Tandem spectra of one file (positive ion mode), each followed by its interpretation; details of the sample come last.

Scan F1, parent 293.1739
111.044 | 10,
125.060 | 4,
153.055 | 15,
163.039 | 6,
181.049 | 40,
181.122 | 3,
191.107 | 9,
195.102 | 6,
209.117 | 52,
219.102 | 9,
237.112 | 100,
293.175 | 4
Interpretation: Likely formula C17H24O4 ([M+H]+, ion C17H25O4+). Observed at 10.1 min.
Peaks:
111.044 C6H7O2+
153.055 C8H9O3+
163.039 C9H7O3+
181.049 C9H9O4+
191.107 C12H15O2+
195.102 C11H15O3+ (loss of C6H10O)
209.117 C12H17O3+ (loss of C5H8O)
219.102 C13H15O3+ (loss of C4H10O)
237.112 C13H17O4+ (loss of C4H8)
293.175 C17H25O4+ (precursor)

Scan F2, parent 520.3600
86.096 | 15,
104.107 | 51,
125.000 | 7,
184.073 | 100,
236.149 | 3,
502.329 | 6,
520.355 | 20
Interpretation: Fragments with one fitting formula: 104.107 C5H14NO+, 86.096 C5H12N+. Formula candidates: C28H51NNaO6+ 0.14. Observed at 10.0 min.

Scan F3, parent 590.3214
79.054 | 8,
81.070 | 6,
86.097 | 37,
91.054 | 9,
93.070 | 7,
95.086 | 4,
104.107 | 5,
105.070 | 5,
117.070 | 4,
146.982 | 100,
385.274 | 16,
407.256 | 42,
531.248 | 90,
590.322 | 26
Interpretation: Tentatively the lipid LPC 22:6 (C30H50NO7P, [M+Na]+). Observed at 10.0 min.
Peaks:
79.054 C6H7+
81.070 C6H9+
86.097 C5H12N+
91.054 C7H7+
93.070 C7H9+
95.086 C7H11+
104.107 C5H14NO+
105.070 C8H9+
117.070 C9H9+
146.982 C2H5NaO4P+
385.274 C25H37O3+
531.248 C27H41NaO7P+ (loss of C3H9N)
590.322 C30H50NNaO7P+ (precursor)

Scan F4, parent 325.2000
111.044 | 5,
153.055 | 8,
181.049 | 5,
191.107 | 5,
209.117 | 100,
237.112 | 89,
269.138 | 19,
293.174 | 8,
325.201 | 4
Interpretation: Likely formula C18H28O5 ([M+H]+, ion C18H29O5+). Observed at 10.1 min.
Peaks:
111.044 C6H7O2+
153.055 C8H9O3+
181.049 C9H9O4+
191.107 C12H15O2+
209.117 C12H17O3+
237.112 C13H17O4+ (loss of C5H12O)
269.138 C14H21O5+ (loss of C4H8)
293.174 C17H25O4+ (loss of CH4O)
325.201 C18H29O5+ (precursor)

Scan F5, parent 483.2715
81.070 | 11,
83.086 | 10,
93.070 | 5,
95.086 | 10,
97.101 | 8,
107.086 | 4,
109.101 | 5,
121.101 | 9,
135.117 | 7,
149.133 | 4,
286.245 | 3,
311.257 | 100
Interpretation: Likely formula C22H43O9P ([M+H]+, ion C22H44O9P+). Observed at 10.0 min.
Peaks:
81.070 C6H9+
83.086 C6H11+
93.070 C7H9+
95.086 C7H11+
97.101 C7H13+
109.101 C8H13+
121.101 C9H13+
135.117 C10H15+
311.257 C19H35O3+

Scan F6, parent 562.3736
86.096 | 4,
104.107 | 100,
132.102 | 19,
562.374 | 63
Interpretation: Tentatively LDGCC 22:6, CCC=CCC=CCC=CCC=CCC=CCC=CCCC(=O)OCC(O)COC(OCC[N+](C)(C)C)C(=O)[O-] or a related isomer (C32H51NO7, [M+H]+). Observed at 10.1 min.
Structure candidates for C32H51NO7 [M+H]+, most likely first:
LDGCC 22:6, CCC=CCC=CCC=CCC=CCC=CCC=CCCC(=O)OCC(O)COC(OCC[N+](C)(C)C)C(=O)[O-], p=67%
CCC=CCC=CCC=CCC=CCC=CCC=CCCC(=O)OC(CO)COC(OCC[N+](C)(C)C)C(=O)[O-] (in silico), p=3%
not listed, p=30%
Peaks:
86.096 C5H12N+
104.107 C5H14NO+
132.102 C6H14NO2+
562.374 C32H52NO7+ (precursor)

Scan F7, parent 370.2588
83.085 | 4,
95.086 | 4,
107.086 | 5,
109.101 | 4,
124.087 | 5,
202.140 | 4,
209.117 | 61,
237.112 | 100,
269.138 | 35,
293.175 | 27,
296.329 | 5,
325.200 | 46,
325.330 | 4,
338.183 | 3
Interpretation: Ion formula probably C20H36NO5+. Observed at 10.1 min.
Peaks:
95.086 C7H11+
107.086 C8H11+
209.117 C12H17O3+
269.138 C14H21O5+
293.175 C17H25O4+ (loss of C3H11NO)
325.200 C18H29O5+ (loss of C2H7N)

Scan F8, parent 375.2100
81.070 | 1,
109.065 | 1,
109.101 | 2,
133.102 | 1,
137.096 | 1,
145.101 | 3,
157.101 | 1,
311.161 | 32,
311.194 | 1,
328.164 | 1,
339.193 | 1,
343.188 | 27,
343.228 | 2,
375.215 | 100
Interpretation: Fragments with one fitting formula: 109.101 C8H13+. Observed at 10.1 min.

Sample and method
Source given for the study: environmental samples
Instrument: Q Exactive
Material: seawater dissolved organic matter
Method: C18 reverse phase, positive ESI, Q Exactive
Latitude and longitude as deposited: 34.85 N, 121.59 W
Extract: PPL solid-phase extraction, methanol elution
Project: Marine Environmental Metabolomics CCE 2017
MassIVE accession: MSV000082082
